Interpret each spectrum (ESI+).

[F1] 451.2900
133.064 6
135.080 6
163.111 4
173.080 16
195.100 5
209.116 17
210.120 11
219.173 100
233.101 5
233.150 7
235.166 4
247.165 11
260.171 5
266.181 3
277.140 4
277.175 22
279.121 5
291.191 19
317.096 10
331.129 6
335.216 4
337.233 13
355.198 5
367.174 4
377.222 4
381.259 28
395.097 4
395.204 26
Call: Small ions: 173.080 C8H13O4+, 135.080 C9H11O+. Formula: undetermined. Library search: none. RT = 10.7 min

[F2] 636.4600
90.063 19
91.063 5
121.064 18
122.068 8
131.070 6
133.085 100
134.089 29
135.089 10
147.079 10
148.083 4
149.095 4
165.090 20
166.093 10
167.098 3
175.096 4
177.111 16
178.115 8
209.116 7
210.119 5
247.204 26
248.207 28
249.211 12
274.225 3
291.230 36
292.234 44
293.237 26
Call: Small ions: 133.085 C6H13O3+, 131.070 C6H11O3+, 121.064 C8H9O+. Formula: undetermined. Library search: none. RT = 15.0 min

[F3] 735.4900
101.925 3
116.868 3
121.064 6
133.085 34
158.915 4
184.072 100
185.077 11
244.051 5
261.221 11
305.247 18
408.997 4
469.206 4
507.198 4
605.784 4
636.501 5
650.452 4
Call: Small ions: 133.085 C6H13O3+, 121.064 C8H9O+. Formula: undetermined. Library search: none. RT = 15.9 min

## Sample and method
Source: Homo sapiens
Instrument: LTQ Orbitrap Velos
Preparation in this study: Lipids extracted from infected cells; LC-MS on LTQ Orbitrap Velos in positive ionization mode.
Run details: strain: 2B4; treatment: mock infection; method: lipidomics, positive ionization, LTQ Orbitrap Velos; dose: MOI 5; material: cells; time: 72 h post-infection
Data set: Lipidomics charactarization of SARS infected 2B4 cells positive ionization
